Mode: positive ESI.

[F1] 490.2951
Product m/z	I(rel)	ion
86.097	3
95.086	2
104.107	72	C5H14NO+
105.111	6
121.101	2
123.117	2
125.001	1
146.983	50
147.987	2
172.956	1
176.990	2
180.957	2
184.075	9
185.077	2
211.208	2
216.979	4
228.983	3
229.223	2
240.101	3
285.245	45
286.248	12
387.192	4	C17H33NaO6P+
391.163	2
431.221	100	C19H37NaO7P+ (C3H9N lost)
432.224	20
433.229	2
450.303	2
490.295	3	C22H46NNaO7P+ precursor
Annotation: A weak lead: LPC 14:0, C22H46NO7P, [M+Na]+. A better scan would help confirm this. (p = 0.66). Retention time: 6.1 min.

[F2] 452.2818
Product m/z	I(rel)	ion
81.071	3
95.088	4
97.066	2
97.102	2
98.984	5	H4O4P+
104.108	2
107.088	6
109.103	5	C8H13+
112.120	3
121.101	5	C9H13+
123.117	2
125.001	3
135.118	4
137.131	2
142.026	2
149.133	3
153.128	2
155.015	5
173.021	4	C3H10O6P+
184.075	4
216.065	4
219.215	2
237.226	5
280.265	23	C18H34NO+
281.273	4
311.262	100	C19H35O3+
312.262	22
313.264	3
Annotation: Probably LPE 16:1, C21H42NO7P, as [M+H]+. A better scan would help confirm this. (p = 0.81). Retention time: 6.2 min.

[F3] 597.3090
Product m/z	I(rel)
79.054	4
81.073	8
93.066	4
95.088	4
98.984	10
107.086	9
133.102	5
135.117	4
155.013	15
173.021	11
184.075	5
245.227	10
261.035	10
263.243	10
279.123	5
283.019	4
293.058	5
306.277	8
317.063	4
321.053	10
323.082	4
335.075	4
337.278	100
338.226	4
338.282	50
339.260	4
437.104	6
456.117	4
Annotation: Tentative composition C27H50O12P+. A better scan would help confirm this. Retention time: 6.3 min.

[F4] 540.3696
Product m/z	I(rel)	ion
86.111	6
102.055	6	C4H8NO2+
104.107	23	C5H14NO+
105.117	6
106.075	6
124.999	15	C2H6O4P+
126.023	5
132.080	5	C9H10N+
133.066	6	C9H9O+
145.065	5	C10H9O+
148.007	11
184.075	100
185.079	9
186.079	6
197.057	8	C6H14O5P+
199.039	5
233.089	5
333.263	5	C18H37O5+
344.178	7
395.255	10	C19H40O6P+
504.260	8
Annotation: The ion is C26H55NO8P+. A better scan would help confirm this. (p = 0.94). Retention time: 5.9 min.

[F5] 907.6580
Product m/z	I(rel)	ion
104.107	13	C5H14NO+
184.076	1
268.264	2
454.333	100
455.337	22
456.337	3
476.315	2
907.665	8
Annotation: Tentative composition C44H97N2O12P2+. (p = 0.79). Retention time: 6.2 min.

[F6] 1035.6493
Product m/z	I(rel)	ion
104.107	7	C5H14NO+
184.075	7
481.237	1
500.319	2
516.309	3
518.329	100
519.333	27
520.336	5
532.344	2
540.310	6
541.317	1
621.427	3
1035.651	18	C52H97N2O14P2+ precursor
Annotation: Tentative composition C52H97N2O14P2+. Likely class: Glycerophospholipids. (p = 0.76). Retention time: 6.1 min.

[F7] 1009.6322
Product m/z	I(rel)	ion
104.108	33	C5H14NO+
105.114	1
184.075	3
457.240	9
458.242	2
476.318	1
494.330	26
495.329	7
508.339	3
509.344	1
516.310	100
517.315	27
518.328	20
519.330	5
597.432	2
598.448	1
1009.634	14	C48H96N2NaO14P2+ precursor
Annotation: Tentative composition C48H96N2NaO14P2+. (p = 0.54). Retention time: 6.2 min.

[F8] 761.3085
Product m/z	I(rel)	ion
84.078	3
86.099	4
131.109	4
150.061	3
166.065	4	C12H8N+
184.076	5	C12H10NO+
186.087	4
197.126	5	C5H17N4O4+
211.102	4
235.137	4
252.138	3
262.079	3
299.141	100
300.146	18
301.143	10
351.082	3
462.212	4
475.107	5
475.172	59
476.171	6
476.189	7
575.361	3
698.402	3
Annotation: [M+H]+ of C39H44N4O12; a weak lead is Bilirubin glucuronide, C=CC1=C(C)C(=Cc2[nH]c(Cc3[nH]c(C=C4NC(=O)C(C)=C4C=C)c(C)c3CCC(=O)O)c(CCC(=O)OC3OC(C(=O)O)C(O)C(O)C3O)c2C)NC1=O or something close to it. Likely class: Tetrapyrroles and derivatives. (p = 0.52). Retention time: 5.7 min.
Candidates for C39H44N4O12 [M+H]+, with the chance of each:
- Bilirubin glucuronide, C=CC1=C(C)C(=Cc2[nH]c(Cc3[nH]c(C=C4NC(=O)C(C)=C4C=C)c(C)c3CCC(=O)O)c(CCC(=O)OC3OC(C(=O)O)C(O)C(O)C3O)c2C)NC1=O 0.23
- mono(glucosyluronic acid)bilirubin, C=CC1=C(C)C(=Cc2[nH]c(Cc3[nH]c(C=C4NC(=O)C(C)=C4C=C)c(C)c3CCC(=O)OC3OC(C(=O)O)C(O)C(O)C3O)c(CCC(=O)O)c2C)NC1=O 0.21
- C=CC1=C(C)C(=Cc2[nH]c(Cc3[nH]c(C=C4NC(=O)C(C)=C4C=C)c(C)c3CCC(=O)O)c(CCC(=O)OC3C(O)C(O)OC(C(=O)O)C3O)c2C)NC1=O 0.03
- C=CC1=C(C)C(=Cc2[nH]c(Cc3[nH]c(C=C4NC(=O)C(C)=C4C=C)c(C)c3CCC(=O)O)c(CCC(=O)OC3C(O)OC(C(=O)O)C(O)C3O)c2C)NC1=O 0.03
- something else 0.50

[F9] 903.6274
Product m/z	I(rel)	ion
102.057	2
104.108	16	C5H14NO+
120.080	3
130.091	2
183.145	3
184.073	3
185.079	2
235.140	2
240.099	2
271.186	1
326.183	2
357.185	2
439.241	2
452.196	2
452.317	100
453.322	27
454.280	2
454.330	13
455.335	3
458.234	2
467.344	3
474.294	4
494.261	2
494.331	7
495.335	5
516.277	4
516.314	8
903.635	9
Annotation: A weak lead: LPC O-14:1, C22H46NO6P, [2M+H]+. This ion alone may not settle the call. (p = 0.55). Retention time: 6.3 min.

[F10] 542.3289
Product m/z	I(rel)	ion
86.096	7	C5H12N+
104.107	33	C5H14NO+
105.110	3
124.998	4	C2H6O4P+
131.092	2
141.075	2
141.093	3
146.984	5	C4H4O4P+
149.099	1
165.089	2
184.074	100
185.078	11
186.085	2
197.992	1
210.971	1
235.036	1
258.112	4
282.088	2
319.206	2
333.163	2
335.256	4
336.268	4
481.190	3
481.236	19
482.240	4
483.252	3
524.316	4
542.330	3	C28H49NO7P+ precursor
Annotation: Probably LPC 20:5, C28H48NO7P, as [M+H]+. (p = 0.80). Retention time: 6.2 min.

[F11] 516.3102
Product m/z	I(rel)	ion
86.098	19	C5H12N+
104.108	28	C5H14NO+
117.061	4
125.002	4
126.027	8
129.102	5
133.101	6	C10H13+
137.094	4	C9H13O+
146.983	8	C4H4O4P+
148.005	5
159.113	5
162.099	4
163.132	4
184.074	100
185.074	11
185.132	7	C14H17+
198.982	4
201.164	8	C15H21+
207.030	5
277.191	5	C14H30O3P+
309.230	5
333.251	4
337.244	4
338.258	4
455.222	20
456.224	7
457.209	6
462.275	6	C26H41NO4P+ (3 H2O lost)
Annotation: Probably LPC 18:4, C26H46NO7P, as [M+H]+. A better scan would help confirm this. (p = 0.83). Retention time: 5.9 min.

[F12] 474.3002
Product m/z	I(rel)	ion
86.098	5	C5H12N+
95.084	7
104.107	47	C5H14NO+
129.102	4
146.986	15
172.957	4
184.072	8
187.079	4
198.970	5
203.010	6
216.975	4
240.102	4
306.278	8
337.281	14
415.227	100	C19H37NaO6P+ (C3H9N lost)
416.228	12
417.230	6
418.239	4
474.301	6
Annotation: A weak lead: LPC O-14:1, C22H46NO6P, [M+Na]+. A better scan would help confirm this. (p = 0.68). Retention time: 6.3 min.

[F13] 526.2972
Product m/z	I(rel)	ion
91.054	28	C7H7+
93.070	20	C7H9+
95.087	11	C7H11+
105.070	21	C8H9+
107.084	15	C8H11+
109.067	9
109.103	13
117.071	6	C9H9+
119.085	20	C9H11+
120.967	16	C2H2O4P+
121.104	12
123.081	6	C8H11O+
131.087	10	C10H11+
133.100	11	C10H13+
135.117	7	C10H15+
143.090	6
144.088	9
145.101	16	C11H13+
147.118	9	C11H15+
157.103	7	C12H13+
159.118	11	C12H15+
161.134	6	C12H17+
164.011	11	C4H7NO4P+
173.133	6	C13H17+
201.167	6
354.282	7	C24H36NO+
385.279	100
386.277	34
Annotation: Tentative composition C27H45NO7P+. Likely class: Glycerophospholipids. (p = 0.80). Retention time: 6.3 min.

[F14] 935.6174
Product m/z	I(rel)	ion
104.107	10	C5H14NO+
184.075	10
450.303	4
451.307	1
468.313	100
469.316	25
470.317	4
482.331	1
490.294	1
571.414	2
935.620	9	C44H93N2O14P2+ precursor
Annotation: The ion is C44H93N2O14P2+. A better scan would help confirm this. (p = 0.96). Retention time: 6.1 min.

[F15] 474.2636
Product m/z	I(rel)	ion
86.094	3
98.985	2
104.108	38	C5H14NO+
105.110	6
124.020	2
136.900	2
136.929	2
146.984	23	C4H4O4P+
159.108	2
160.066	3
184.069	3
190.957	2
198.972	4
214.062	3
240.106	3
279.000	3
306.282	11	C20H36NO+
311.260	13	C19H35O3+
317.017	2
373.220	3
417.101	3
417.241	100
418.245	20
431.227	10
447.196	3
455.328	3
Annotation: A weak lead: LPE 16:1, C21H42NO7P, [M+Na]+. A better scan would help confirm this. (p = 0.59). Retention time: 6.2 min.

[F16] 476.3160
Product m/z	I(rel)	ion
83.089	1
86.095	5	C5H12N+
104.108	42	C5H14NO+
105.113	2
125.003	2
136.928	1
146.983	16
147.987	1
164.991	1
180.961	1
184.074	6
185.074	1
195.002	1
216.984	2
260.930	1
300.948	1
306.238	3
306.283	35	C20H36NO+
307.286	6
311.256	1
373.221	3
407.194	1
417.242	100	C19H39NaO6P+ (C3H9N lost)
418.146	1
418.246	24
419.246	3
436.326	3
476.317	6	C22H48NNaO6P+ precursor
Annotation: A weak lead: LPC O-14:0, C22H48NO6P, [M+Na]+. (p = 0.65). Retention time: 6.2 min.

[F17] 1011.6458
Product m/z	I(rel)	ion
104.108	12	C5H14NO+
159.080	1
184.075	99
185.077	2
258.107	2
410.265	2
476.311	2
490.301	2
492.317	1
494.329	91
495.274	1
495.336	21
496.337	5
497.348	1
500.310	4
503.221	1
518.255	6
518.330	100
519.335	27
520.340	6
533.341	2
540.236	2
540.308	12
541.311	3
597.427	2
701.384	2
1009.637	1
1011.650	31	C50H97N2O14P2+ precursor
Annotation: A weak lead: LPC 17:2, C25H48NO7P, [2M+H]+. This ion alone may not settle the call. (p = 0.83). Retention time: 6.1 min.

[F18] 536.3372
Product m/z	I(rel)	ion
104.106	29	C5H14NO+
123.117	6	C9H15+
146.118	5	C7H16NO2+
148.004	12
179.094	7
183.138	5	C11H19O2+
184.075	100
185.071	9
191.113	5
192.968	5
255.121	5	C13H19O5+
257.030	5
258.112	8
337.256	5
349.124	7
439.322	5
462.268	5
Annotation: Tentative composition C26H51NO8P+. (p = 0.66). Retention time: 6.0 min.

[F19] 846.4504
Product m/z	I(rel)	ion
87.045	1
91.053	2
92.055	1
111.049	2
119.086	67	C9H11+
120.088	5
129.061	3
133.064	4
135.081	30	C9H11O+
136.046	1
136.087	2
147.067	4	C6H11O4+
201.126	1
252.136	1
279.128	2
281.140	29	C15H21O5+
282.145	2
342.026	2
397.200	2
412.304	2
415.214	100
416.217	24
417.225	4
427.261	2
428.285	2
432.241	2
437.107	2
437.197	42
Annotation: Tentative composition C48H64NO12+. This ion alone may not settle the call. (p = 0.71). Retention time: 6.0 min.

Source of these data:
Organism: Mus musculus
MS platform: maXis
Run details: background: antibiotic treated (ampicillin, vancomycin, neomycin, metronidazole); treatment: gavage of Glycocholic acid; health: healthy; method: C18 reverse phase, ESI positive, maXis Impact HD; extract: methanol-water (7:3); material: stomach
Data set: Antibiotic Mice All Tissue
